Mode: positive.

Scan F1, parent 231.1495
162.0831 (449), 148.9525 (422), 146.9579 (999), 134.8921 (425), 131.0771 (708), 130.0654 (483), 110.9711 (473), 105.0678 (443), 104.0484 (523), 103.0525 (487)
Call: Fragments with one fitting formula: 130.0654 C9H8N+. Observed at 33.0 min.

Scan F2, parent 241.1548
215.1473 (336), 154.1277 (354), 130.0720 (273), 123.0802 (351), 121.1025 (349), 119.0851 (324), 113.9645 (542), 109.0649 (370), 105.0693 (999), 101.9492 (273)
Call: Ion formula probably C12H21N2O3+. Much of the strong signal is not assigned to this ion. Observed at 33.1 min.

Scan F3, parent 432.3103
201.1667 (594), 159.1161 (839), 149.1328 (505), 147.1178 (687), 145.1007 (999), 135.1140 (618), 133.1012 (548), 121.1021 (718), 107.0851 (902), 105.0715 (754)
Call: Tentatively Glycoursodeoxycholic acid, CC(CCC(=O)NCC(=O)O)C1CCC2C3C(O)CC4CC(O)CCC4(C)C3CCC12C or a related isomer (C26H43NO5, [M+H-H2O]+). Observed at 33.3 min.

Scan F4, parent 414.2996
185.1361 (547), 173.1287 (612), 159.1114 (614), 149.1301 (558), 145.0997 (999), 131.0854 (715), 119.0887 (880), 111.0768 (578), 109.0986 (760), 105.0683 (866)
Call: Ion formula probably C26H40NO3+. This scan alone may not settle the call. Much of the strong signal is not assigned to this ion. Observed at 33.3 min.

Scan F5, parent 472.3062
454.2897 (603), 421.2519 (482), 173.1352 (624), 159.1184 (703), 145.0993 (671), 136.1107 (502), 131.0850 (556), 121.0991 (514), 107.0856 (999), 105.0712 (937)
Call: Ion formula probably C28H42NO5+. Much of the strong signal is not assigned to this ion. Observed at 33.3 min.

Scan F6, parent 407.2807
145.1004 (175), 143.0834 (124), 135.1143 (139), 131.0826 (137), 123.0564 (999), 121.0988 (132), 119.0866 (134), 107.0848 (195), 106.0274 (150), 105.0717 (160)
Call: Ion formula probably C24H39O5+. This ion alone may not settle the call. Much of the strong signal is not assigned to this ion. Observed at 33.4 min.

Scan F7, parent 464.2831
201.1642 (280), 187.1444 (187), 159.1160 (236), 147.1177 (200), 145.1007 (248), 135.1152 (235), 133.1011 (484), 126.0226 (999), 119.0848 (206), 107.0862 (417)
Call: Tentatively Taurodeoxycholic acid, CC(CCC(=O)NCCS(=O)(=O)O)C1CCC2C3CCC4CC(O)CCC4(C)C3CC(O)C12C or a related isomer (C26H45NO6S, [M+H-2H2O]+). Class: Steroids and steroid derivatives. Observed at 33.4 min.
Fragment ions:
  107.0862 C8H11+
  119.0848 C9H11+
  126.0226 C2H8NO3S+
  133.1011 C10H13+
  145.1007 C11H13+
  147.1177 C11H15+
  159.1160 C12H15+
  201.1642 C15H21+

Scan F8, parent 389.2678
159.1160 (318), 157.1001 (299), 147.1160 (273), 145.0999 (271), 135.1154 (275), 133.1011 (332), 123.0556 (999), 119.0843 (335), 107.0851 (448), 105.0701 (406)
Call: Ion formula probably C24H37O4+. Observed at 33.4 min.

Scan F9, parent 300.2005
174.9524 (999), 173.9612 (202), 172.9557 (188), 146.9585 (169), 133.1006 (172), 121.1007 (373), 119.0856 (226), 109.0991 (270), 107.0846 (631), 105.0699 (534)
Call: Fragments with one fitting formula: 121.1007 C9H13+. Observed at 33.4 min.

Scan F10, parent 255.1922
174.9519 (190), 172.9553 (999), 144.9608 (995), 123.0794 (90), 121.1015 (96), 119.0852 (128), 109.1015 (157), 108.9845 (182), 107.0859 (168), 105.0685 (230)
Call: Not annotated. Observed at 33.5 min.

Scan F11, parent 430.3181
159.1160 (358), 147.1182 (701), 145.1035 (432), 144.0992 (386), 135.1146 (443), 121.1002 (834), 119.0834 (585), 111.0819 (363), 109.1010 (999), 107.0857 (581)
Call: Ion formula probably C23H44NO6+. Much of the strong signal is not assigned to this ion. Observed at 33.5 min.

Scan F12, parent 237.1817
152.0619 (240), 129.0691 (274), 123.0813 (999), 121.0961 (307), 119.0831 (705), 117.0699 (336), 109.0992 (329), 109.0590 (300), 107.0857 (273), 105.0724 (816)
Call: Unassigned. Observed at 33.5 min.

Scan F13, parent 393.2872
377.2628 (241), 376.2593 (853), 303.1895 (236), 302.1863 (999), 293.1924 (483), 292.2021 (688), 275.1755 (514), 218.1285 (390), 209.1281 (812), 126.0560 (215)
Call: Tentatively CC(C)(C)C(=O)Nc1cc(NC(=O)C(C)(C)C)cc(NC(=O)C(C)(C)C)c1 or a related isomer (C21H33N3O3, [M+NH4]+). Observed at 33.6 min.
Fragment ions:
  126.0560 C6H8NO2+
  209.1281 C11H17N2O2+ loss of C10H20N2O
  218.1285 C12H16N3O+ loss of C9H21NO2
  275.1755 C16H23N2O2+ loss of C5H14N2O
  292.2021 C16H26N3O2+ loss of C5H11NO
  302.1863 C19H26O3+•
  376.2593 C21H34N3O3+ loss of NH3
Possible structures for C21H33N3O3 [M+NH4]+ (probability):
  CC(C)(C)C(=O)Nc1cc(NC(=O)C(C)(C)C)cc(NC(=O)C(C)(C)C)c1, p=0.28
  other, p=0.72

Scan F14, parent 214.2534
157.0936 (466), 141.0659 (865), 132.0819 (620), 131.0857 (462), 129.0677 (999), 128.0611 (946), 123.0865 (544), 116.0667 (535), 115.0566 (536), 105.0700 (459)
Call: Ion formula probably C14H32N+. Much of the strong signal is not assigned to this ion. Observed at 33.7 min.

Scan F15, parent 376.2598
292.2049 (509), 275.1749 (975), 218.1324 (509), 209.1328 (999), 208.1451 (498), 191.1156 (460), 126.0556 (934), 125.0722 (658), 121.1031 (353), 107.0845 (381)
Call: Ion formula C21H34N3O3+; adduct and structure open. This scan alone may not settle the call. Observed at 33.7 min.

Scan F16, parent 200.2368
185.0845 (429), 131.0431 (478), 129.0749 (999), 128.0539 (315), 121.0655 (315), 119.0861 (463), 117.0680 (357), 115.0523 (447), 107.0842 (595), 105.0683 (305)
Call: Not annotated. Observed at 33.7 min.

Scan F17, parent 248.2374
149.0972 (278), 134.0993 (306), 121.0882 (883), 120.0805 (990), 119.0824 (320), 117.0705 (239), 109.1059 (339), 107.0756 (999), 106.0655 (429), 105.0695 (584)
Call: Ion formula probably C17H30N+. Much of the strong signal is not assigned to this ion. Observed at 33.8 min.

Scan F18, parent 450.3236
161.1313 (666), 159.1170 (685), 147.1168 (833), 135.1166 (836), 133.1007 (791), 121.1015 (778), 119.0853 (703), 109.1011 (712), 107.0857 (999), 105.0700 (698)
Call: Tentatively glycodeoxycholic acid, CC(CCC(=O)NCC(=O)O)C1CCC2C3CCC4CC(O)CCC4(C)C3CC(O)C12C or a related isomer (C26H43NO5, [M+H]+). Class: Steroids and steroid derivatives. Observed at 33.8 min.
Fragment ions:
  105.0700 C8H9+
  107.0857 C8H11+
  109.1011 C8H13+
  119.0853 C9H11+
  121.1015 C9H13+
  133.1007 C10H13+
  135.1166 C10H15+
  147.1168 C11H15+
  159.1170 C12H15+
Possible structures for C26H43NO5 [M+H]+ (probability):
  glycodeoxycholic acid, CC(CCC(=O)NCC(=O)O)C1CCC2C3CCC4CC(O)CCC4(C)C3CC(O)C12C, p=0.17
  other, p=0.83

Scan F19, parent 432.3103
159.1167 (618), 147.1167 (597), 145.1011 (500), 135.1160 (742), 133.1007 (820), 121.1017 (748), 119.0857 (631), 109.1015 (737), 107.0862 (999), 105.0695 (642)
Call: Tentatively Glycoursodeoxycholic acid, CC(CCC(=O)NCC(=O)O)C1CCC2C3C(O)CC4CC(O)CCC4(C)C3CCC12C or a related isomer (C26H43NO5, [M+H-H2O]+). Observed at 33.8 min.
Fragment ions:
  105.0695 C8H9+
  107.0862 C8H11+
  109.1015 C8H13+
  119.0857 C9H11+
  121.1017 C9H13+
  133.1007 C10H13+
  135.1160 C10H15+
  145.1011 C11H13+
  147.1167 C11H15+
  159.1167 C12H15+
Possible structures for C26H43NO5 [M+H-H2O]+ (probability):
  glycodeoxycholic acid, CC(CCC(=O)NCC(=O)O)C1CCC2C3CCC4CC(O)CCC4(C)C3CC(O)C12C, p=0.08
  Glycoursodeoxycholic acid, CC(CCC(=O)NCC(=O)O)C1CCC2C3C(O)CC4CC(O)CCC4(C)C3CCC12C, p=0.04
  Glycohyodeoxycholic acid, CC(CCC(=O)NCC(=O)O)C1CCC2C3CC(O)C4CC(O)CCC4(C)C3CCC12C, p=0.03
  other, p=0.85

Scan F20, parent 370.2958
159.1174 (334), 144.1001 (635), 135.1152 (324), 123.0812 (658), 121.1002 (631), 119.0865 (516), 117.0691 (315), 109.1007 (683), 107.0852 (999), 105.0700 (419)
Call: Likely formula C21H36O4 ([M+NH4]+, ion C21H40NO4+). Observed at 33.9 min.
Fragment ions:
  105.0700 C8H9+
  107.0852 C8H11+
  109.1007 C8H13+
  117.0691 C9H9+
  119.0865 C9H11+
  159.1174 C12H15+

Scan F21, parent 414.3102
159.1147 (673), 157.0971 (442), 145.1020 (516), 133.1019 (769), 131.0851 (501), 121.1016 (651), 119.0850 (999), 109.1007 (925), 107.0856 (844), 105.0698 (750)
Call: Fragments with one fitting formula: 145.1020 C11H13+, 133.1019 C10H13+, 131.0851 C10H11+, 121.1016 C9H13+, 119.0850 C9H11+, 109.1007 C8H13+, 107.0856 C8H11+, 105.0698 C8H9+. Observed at 33.9 min.

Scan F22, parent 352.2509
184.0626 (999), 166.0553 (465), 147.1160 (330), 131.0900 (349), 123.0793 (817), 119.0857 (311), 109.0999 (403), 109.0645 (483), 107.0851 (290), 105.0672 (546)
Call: Ion formula probably C20H34NO4+. Much of the strong signal is not assigned to this ion. Observed at 33.9 min.

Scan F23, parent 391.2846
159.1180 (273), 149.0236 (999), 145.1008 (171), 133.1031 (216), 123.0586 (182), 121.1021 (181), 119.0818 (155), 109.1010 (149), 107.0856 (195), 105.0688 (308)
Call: Ion formula probably C24H39O4+. Observed at 33.9 min.
Fragment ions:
  107.0856 C8H11+
  109.1010 C8H13+
  121.1021 C9H13+
  145.1008 C11H13+
  149.0236 C8H5O3+
  159.1180 C12H15+

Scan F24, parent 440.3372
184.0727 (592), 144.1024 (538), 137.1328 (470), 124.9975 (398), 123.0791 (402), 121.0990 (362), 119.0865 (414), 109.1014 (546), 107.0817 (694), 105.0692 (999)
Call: Fragments with one fitting formula: 144.1024 C7H14NO2+, 137.1328 C10H17+, 119.0865 C9H11+, 109.1014 C8H13+, 105.0692 C8H9+. Observed at 33.9 min.

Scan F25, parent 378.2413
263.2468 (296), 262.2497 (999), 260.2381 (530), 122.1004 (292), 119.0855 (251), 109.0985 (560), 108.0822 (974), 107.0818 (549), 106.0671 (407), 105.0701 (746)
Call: Ion formula probably C18H37NO5P+. Observed at 34.0 min.

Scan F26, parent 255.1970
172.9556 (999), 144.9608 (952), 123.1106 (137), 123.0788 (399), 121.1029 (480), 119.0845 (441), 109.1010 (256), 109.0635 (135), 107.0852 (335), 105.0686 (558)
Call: Fragments with one fitting formula: 109.1010 C8H13+, 107.0852 C8H11+. Observed at 34.0 min.

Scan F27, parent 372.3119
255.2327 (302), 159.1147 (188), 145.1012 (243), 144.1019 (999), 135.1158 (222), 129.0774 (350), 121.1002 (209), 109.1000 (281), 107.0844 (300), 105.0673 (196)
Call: Ion formula probably C21H42NO4+. This scan alone may not settle the call. Observed at 34.0 min.

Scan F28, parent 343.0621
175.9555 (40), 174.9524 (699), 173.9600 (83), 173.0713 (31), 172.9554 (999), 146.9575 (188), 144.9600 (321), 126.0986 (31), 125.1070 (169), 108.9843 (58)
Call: Likely inorganic or metal-containing ion. Observed at 34.1 min.

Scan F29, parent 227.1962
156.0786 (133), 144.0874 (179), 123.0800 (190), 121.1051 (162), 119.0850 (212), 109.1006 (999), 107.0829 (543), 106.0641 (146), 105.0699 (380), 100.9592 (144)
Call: Unassigned. Observed at 34.1 min.

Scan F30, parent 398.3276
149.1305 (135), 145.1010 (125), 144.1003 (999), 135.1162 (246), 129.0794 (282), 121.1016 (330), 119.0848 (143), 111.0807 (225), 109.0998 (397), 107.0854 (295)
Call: Ion formula C23H44NO4+; adduct and structure open. Observed at 34.1 min.

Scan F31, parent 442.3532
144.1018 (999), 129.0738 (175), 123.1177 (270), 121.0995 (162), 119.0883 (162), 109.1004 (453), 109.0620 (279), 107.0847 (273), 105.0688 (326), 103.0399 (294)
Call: Ion formula probably C25H48NO5+. This scan alone may not settle the call. Observed at 34.1 min.
Fragment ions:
  103.0399 C4H7O3+
  107.0847 C8H11+
  109.1004 C8H13+
  123.1177 C9H15+
  144.1018 C7H14NO2+

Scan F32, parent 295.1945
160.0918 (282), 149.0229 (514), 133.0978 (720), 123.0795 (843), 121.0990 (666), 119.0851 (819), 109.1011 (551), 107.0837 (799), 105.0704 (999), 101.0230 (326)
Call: Fragments with one fitting formula: 119.0851 C9H11+, 109.1011 C8H13+, 105.0704 C8H9+. Ranked ion formulas (unconfirmed): C14H31O4S+ (61% of fragment height). Observed at 34.2 min.

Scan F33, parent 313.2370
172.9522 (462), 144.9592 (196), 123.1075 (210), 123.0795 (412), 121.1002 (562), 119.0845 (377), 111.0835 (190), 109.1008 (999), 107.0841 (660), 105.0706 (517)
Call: Ion formula probably C18H33O4+. This scan alone may not settle the call. Observed at 34.2 min.

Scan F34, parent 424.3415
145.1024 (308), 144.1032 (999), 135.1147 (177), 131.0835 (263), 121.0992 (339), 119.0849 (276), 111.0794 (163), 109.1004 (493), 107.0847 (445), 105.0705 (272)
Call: Ion formula probably C25H46NO4+. This scan alone may not settle the call. Observed at 34.2 min.

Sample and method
Listed for the study as a whole: rat, mouse
Mass spectrometer: 6530 QTOF/MS
Preparation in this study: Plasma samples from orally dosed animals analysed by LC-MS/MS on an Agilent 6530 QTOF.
Time: 2 h
Material: plasma
Dataset: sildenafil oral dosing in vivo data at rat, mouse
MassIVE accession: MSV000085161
